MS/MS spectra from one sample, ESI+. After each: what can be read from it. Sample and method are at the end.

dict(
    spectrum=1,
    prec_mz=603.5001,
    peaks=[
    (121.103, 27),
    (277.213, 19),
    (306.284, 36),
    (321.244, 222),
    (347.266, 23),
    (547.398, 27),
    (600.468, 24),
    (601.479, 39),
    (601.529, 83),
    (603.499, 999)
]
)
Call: Best ion formula, uncertain: C36H68NaO5+. This scan alone may not settle the call. tR 10.9 min.

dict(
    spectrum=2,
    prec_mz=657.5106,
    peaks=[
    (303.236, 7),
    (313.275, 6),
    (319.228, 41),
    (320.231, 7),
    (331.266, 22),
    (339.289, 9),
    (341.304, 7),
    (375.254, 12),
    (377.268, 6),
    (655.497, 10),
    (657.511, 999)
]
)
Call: Best ion formula, uncertain: C39H70NaO6+. tR 11.2 min.
Assigned peaks: 313.275: C19H37O3+; 331.266: C22H35O2+; 341.304: C21H41O3+; 657.511: C39H70NaO6+ precursor

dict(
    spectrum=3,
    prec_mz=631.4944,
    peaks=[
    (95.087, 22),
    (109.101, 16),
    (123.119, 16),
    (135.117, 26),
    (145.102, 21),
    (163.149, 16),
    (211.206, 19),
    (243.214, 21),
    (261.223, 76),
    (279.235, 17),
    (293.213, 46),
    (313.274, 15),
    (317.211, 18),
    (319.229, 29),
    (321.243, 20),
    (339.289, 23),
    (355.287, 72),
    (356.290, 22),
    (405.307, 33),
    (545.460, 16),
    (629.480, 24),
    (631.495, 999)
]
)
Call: Best ion formula, uncertain: C39H67O6+. Estimated probability 0.52. tR 11.0 min.
Assigned peaks: 109.101: C8H13+; 135.117: C10H15+; 145.102: C11H13+; 163.149: C12H19+; 211.206: C14H27O+; 261.223: C18H29O+; 293.213: C18H29O3+; 313.274: C19H37O3+; 317.211: C20H29O3+; 319.229: C20H31O3+; 321.243: C20H33O3+; 339.289: C21H39O3+; 355.287: C21H39O4+; 545.460: C35H61O4+ (C4H6O2 lost); 631.495: C39H67O6+ precursor

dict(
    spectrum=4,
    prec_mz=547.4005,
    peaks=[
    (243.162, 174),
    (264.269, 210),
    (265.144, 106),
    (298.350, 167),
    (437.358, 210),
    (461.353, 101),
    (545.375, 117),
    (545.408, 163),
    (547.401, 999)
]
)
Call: The ion is C31H56NaO6+. This scan alone may not settle the call. tR 10.9 min.

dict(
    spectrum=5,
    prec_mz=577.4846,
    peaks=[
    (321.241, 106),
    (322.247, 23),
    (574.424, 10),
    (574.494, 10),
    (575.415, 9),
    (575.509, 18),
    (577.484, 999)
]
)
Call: Best ion formula, uncertain: C36H65O5+. This scan alone may not settle the call. Estimated probability 0.74. tR 10.9 min.
Assigned peaks: 321.241: C20H33O3+; 577.484: C36H65O5+ precursor

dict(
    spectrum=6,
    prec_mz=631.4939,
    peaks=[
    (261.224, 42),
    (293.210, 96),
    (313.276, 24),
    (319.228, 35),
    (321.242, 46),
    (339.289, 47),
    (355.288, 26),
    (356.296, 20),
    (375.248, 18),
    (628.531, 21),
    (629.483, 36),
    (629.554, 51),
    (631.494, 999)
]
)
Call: Best ion formula, uncertain: C37H68NaO6+. tR 11.0 min.
Assigned peaks: 261.224: C18H29O+; 313.276: C19H37O3+; 355.288: C21H39O4+; 631.494: C37H68NaO6+ precursor

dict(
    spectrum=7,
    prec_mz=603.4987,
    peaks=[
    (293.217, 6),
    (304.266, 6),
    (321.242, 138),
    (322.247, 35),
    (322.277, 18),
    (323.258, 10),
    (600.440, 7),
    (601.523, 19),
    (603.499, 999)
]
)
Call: Best ion formula, uncertain: C36H68NaO5+. Estimated probability 0.80. tR 11.0 min.
Ranked candidates for C36H68O5 [M+Na]+: [(Z,12R)-12-hydroxyoctadec-9-enoyl] 12-hydroxyoctadecanoate, CCCCCCC(O)CC=CCCCCCCCC(=O)OC(=O)CCCCCCCCCCC(O)CCCCCC: 17%; 12-(12-hydroxyoctadecanoyloxy)octadec-9-enoic acid, CCCCCCC(O)CCCCCCCCCCC(=O)OC(CC=CCCCCCCCC(=O)O)CCCCCC: 9%; not listed: 74%

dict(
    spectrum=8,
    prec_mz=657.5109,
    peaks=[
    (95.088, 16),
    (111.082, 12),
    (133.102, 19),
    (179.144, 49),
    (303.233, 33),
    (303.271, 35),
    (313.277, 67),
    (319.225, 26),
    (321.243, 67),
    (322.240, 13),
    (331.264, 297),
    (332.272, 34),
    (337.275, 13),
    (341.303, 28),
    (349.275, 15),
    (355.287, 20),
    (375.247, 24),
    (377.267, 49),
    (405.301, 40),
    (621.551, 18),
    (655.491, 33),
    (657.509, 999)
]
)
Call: Best ion formula, uncertain: C39H70NaO6+. tR 11.1 min.
Assigned peaks: 133.102: C10H13+; 179.144: C12H19O+; 303.271: C21H35O+; 313.277: C19H37O3+; 341.303: C21H41O3+; 355.287: C21H39O4+; 657.509: C39H70NaO6+ precursor

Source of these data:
Source given for the study: food metagenome
Mass spectrometer: maXis
Material: food and beverage
Method: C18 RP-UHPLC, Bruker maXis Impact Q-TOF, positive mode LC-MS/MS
Extract: ethanol
Data set: Global Foodomics dataset 3500
MassIVE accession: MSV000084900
